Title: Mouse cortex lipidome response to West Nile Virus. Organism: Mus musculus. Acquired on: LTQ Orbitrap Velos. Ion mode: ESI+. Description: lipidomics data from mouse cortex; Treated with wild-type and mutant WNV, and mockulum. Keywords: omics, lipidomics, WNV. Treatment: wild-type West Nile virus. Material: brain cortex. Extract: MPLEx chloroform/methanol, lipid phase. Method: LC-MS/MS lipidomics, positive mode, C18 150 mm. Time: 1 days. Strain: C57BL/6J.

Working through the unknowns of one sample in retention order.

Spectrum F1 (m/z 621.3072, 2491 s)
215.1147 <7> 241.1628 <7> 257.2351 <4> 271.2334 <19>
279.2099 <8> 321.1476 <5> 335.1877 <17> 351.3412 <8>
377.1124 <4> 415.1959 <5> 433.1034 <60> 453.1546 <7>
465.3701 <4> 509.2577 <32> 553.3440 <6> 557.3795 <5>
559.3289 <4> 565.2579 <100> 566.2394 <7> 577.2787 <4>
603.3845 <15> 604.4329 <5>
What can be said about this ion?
Composition C33H51O7P2+; not identified further. This scan alone may not settle the call.

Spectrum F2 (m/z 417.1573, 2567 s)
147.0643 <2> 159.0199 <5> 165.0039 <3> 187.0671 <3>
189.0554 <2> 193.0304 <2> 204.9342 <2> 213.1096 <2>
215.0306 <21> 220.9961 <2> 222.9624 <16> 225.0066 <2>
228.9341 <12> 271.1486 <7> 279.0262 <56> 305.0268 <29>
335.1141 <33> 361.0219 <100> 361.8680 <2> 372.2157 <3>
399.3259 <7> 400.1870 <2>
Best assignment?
Ion formula probably C19H31O6P2+. This scan alone may not settle the call. Much of the strong signal is not assigned to this ion.

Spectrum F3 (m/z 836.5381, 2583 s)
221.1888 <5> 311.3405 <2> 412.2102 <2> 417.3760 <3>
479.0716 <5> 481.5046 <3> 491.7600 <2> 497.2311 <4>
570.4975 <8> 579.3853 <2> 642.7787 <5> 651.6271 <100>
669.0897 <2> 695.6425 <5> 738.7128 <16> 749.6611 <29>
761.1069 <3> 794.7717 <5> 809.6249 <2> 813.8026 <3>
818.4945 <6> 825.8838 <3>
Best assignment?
Ion formula probably C46H79NO10P+. Another ion of the same compound would help confirm this. Much of the strong signal is not assigned to this ion.

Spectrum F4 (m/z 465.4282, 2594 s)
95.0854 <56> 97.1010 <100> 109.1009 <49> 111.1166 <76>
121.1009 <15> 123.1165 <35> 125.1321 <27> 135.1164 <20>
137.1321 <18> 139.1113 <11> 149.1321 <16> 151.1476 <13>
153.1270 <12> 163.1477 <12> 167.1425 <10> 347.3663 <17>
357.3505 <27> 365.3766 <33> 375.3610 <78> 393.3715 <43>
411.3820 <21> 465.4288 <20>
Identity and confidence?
Ion formula probably C30H57O3+. Estimated probability 0.58.
Peak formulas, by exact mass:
  95.0854 = C7H11+
  97.1010 = C7H13+
  109.1009 = C8H13+
  111.1166 = C8H15+
  121.1009 = C9H13+
  123.1165 = C9H15+
  125.1321 = C9H17+
  135.1164 = C10H15+
  137.1321 = C10H17+
  139.1113 = C9H15O+
  149.1321 = C11H17+
  151.1476 = C11H19+
  153.1270 = C10H17O+
  163.1477 = C12H19+
  167.1425 = C11H19O+
  347.3663 = C25H47+
  365.3766 = C25H49O+
  375.3610 = C26H47O+ (loss of C4H10O2)
  393.3715 = C26H49O2+ (loss of C4H8O)
  411.3820 = C26H51O3+ (loss of C4H6)
  465.4288 = C30H57O3+ precursor

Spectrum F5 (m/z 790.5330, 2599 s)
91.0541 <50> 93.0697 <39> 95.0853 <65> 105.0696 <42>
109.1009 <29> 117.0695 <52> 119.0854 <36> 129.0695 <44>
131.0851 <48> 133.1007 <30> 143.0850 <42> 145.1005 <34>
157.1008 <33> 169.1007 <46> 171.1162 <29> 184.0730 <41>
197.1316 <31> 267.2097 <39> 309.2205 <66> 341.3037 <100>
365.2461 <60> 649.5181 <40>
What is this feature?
Ion formula probably C45H77NO8P+. Estimated probability 0.86.
Peak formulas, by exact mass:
  91.0541 = C7H7+
  93.0697 = C7H9+
  95.0853 = C7H11+
  105.0696 = C8H9+
  109.1009 = C8H13+
  117.0695 = C9H9+
  119.0854 = C9H11+
  129.0695 = C10H9+
  131.0851 = C10H11+
  133.1007 = C10H13+
  143.0850 = C11H11+
  145.1005 = C11H13+
  157.1008 = C12H13+
  169.1007 = C13H13+
  171.1162 = C13H15+
  184.0730 = C5H15NO4P+
  197.1316 = C15H17+
  267.2097 = C20H27+
  309.2205 = C22H29O+
  341.3037 = C21H41O3+
  649.5181 = C43H69O4+

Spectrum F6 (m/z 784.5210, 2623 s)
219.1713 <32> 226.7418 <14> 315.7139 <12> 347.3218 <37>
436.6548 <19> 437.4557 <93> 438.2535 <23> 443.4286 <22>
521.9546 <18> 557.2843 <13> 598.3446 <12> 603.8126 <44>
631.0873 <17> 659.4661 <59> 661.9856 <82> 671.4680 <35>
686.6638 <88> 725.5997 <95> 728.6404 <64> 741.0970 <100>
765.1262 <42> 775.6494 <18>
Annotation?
Ion formula probably C48H70N3O6+. Another ion of the same compound would help confirm this. Much of the strong signal is not assigned to this ion.

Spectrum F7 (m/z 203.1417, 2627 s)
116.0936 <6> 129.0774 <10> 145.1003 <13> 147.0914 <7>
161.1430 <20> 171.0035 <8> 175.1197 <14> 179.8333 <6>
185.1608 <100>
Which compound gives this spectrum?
Low-mass fragments fit 147.0914 C9H11N2+, 145.1003 C11H13+.

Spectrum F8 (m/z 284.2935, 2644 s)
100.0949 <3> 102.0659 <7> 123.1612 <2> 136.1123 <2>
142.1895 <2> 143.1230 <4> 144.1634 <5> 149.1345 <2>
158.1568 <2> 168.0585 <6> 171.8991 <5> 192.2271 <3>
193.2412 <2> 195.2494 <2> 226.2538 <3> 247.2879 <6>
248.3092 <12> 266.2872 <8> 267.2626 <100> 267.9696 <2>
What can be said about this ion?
Ion formula probably C18H38NO+.

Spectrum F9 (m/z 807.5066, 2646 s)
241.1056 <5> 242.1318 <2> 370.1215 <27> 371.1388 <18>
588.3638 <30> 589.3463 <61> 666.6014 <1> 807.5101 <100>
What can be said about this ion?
Ion formula probably C48H69N3NaO6+. What was isolated is the M+1 isotope of that ion. Estimated probability 0.61.

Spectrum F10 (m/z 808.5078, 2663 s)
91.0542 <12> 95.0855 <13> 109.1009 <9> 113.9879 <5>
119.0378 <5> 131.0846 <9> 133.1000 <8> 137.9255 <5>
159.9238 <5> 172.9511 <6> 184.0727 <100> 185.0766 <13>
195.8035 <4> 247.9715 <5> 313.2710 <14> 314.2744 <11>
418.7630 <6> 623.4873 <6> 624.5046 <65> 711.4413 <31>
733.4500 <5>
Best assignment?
C44H75NO10P+; most likely C44H74NO10P as [M+H]+. No structure assigned.

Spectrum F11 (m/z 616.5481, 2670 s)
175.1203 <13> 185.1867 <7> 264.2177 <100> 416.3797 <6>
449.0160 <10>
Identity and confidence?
Candidate ion formulas, none certain: C36H74NO6+ (62% of fragment height). If right, neutral C36H70O6, [M+NH4]+.

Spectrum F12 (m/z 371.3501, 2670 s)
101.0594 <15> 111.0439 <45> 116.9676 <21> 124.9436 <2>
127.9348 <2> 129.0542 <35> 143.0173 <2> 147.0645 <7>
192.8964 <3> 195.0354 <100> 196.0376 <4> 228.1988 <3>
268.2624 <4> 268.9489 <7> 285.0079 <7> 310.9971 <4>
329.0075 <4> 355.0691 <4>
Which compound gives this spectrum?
Low-mass fragments fit 111.0439 C6H7O2+, 101.0594 C5H9O2+.

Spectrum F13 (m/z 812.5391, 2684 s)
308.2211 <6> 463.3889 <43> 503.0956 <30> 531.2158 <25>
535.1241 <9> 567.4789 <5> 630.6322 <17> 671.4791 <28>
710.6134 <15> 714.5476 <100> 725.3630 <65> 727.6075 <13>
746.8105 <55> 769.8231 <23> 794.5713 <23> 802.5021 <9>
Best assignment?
Ion formula probably C44H79NO10P+. Much of the strong signal is not assigned to this ion.

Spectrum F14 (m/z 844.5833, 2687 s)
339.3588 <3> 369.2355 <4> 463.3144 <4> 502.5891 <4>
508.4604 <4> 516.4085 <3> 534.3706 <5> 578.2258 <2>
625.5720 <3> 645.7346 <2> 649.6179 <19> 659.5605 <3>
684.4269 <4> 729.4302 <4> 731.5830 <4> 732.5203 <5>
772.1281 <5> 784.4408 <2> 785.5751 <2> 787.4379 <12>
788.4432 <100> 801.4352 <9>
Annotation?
Ion formula probably C49H83NO8P+. This scan alone may not settle the call. Much of the strong signal is not assigned to this ion.

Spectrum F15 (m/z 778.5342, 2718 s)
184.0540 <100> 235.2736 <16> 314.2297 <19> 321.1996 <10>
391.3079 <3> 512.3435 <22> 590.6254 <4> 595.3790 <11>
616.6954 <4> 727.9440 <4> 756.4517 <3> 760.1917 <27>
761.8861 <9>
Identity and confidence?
Ion formula probably C44H77NO8P+. This scan alone may not settle the call.

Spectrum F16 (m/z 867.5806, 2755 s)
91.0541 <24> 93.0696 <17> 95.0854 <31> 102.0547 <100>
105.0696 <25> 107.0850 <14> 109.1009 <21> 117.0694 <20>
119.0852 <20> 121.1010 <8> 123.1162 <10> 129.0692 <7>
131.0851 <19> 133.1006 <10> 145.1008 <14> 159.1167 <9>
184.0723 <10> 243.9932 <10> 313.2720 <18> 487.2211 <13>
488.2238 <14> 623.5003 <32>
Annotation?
Probably PS 41:6, C47H80NO10P, as [M+NH4]+. Estimated probability 0.73.
Peak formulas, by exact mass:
  91.0541 = C7H7+
  93.0696 = C7H9+
  95.0854 = C7H11+
  102.0547 = C4H8NO2+
  105.0696 = C8H9+
  107.0850 = C8H11+
  109.1009 = C8H13+
  117.0694 = C9H9+
  119.0852 = C9H11+
  121.1010 = C9H13+
  123.1162 = C9H15+
  129.0692 = C10H9+
  131.0851 = C10H11+
  133.1006 = C10H13+
  145.1008 = C11H13+
  159.1167 = C12H15+
  184.0723 = C5H15NO4P+
  313.2720 = C19H37O3+
  487.2211 = C22H36N2O8P+

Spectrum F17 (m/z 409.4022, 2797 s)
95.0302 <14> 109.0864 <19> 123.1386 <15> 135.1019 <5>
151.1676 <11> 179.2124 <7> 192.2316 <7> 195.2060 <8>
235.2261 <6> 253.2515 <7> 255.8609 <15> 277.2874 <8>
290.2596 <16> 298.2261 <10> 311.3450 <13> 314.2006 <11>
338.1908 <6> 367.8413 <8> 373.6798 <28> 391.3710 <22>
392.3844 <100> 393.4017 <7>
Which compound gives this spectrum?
Composition C27H53O2+; not identified further. This scan alone may not settle the call.

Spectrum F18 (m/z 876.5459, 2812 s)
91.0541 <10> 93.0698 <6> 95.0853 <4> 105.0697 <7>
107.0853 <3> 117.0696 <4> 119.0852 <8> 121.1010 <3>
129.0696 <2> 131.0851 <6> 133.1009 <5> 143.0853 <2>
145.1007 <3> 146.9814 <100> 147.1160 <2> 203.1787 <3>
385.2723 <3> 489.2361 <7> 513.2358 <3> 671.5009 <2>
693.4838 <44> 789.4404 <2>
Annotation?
Low-mass fragments fit 133.1009 C10H13+, 131.0851 C10H11+, 119.0852 C9H11+, 105.0697 C8H9+, 93.0698 C7H9+, 91.0541 C7H7+.

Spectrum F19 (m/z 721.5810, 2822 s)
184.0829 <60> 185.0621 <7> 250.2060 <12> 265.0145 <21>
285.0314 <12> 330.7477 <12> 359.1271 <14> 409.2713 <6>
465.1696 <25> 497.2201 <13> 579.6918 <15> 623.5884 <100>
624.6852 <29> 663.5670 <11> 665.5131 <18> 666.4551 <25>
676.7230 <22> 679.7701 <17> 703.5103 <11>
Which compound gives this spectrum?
Ion formula probably C39H82N2O7P+. This scan alone may not settle the call.

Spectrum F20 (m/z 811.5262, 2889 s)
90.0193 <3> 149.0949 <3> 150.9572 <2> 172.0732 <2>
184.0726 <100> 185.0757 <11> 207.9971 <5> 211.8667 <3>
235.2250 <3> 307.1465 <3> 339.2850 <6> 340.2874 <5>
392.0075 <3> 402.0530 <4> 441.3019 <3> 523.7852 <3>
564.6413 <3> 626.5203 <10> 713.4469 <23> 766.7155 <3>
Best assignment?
Ion formula probably C44H77NO10P+. What was isolated is the M+1 isotope of that ion. Estimated probability 0.65.

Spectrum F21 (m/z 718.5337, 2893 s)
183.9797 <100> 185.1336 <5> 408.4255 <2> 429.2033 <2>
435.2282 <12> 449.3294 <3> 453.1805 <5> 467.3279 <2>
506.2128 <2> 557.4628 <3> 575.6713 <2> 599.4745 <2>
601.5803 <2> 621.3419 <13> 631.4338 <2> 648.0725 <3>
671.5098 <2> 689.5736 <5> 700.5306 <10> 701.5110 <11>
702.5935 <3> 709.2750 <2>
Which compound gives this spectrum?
Ion formula probably C39H77NO8P+. Estimated probability 0.79.
Peak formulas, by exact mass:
  701.5110 = C39H74O8P+ (loss of NH3)

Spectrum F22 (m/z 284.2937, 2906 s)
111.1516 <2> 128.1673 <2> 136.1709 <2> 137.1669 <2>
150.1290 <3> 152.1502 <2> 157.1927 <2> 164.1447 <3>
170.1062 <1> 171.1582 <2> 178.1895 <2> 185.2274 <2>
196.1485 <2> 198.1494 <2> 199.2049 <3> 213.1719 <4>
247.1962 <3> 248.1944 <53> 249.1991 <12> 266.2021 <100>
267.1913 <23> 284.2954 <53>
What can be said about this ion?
Ion formula probably C18H38NO+. Much of the strong signal is not assigned to this ion.
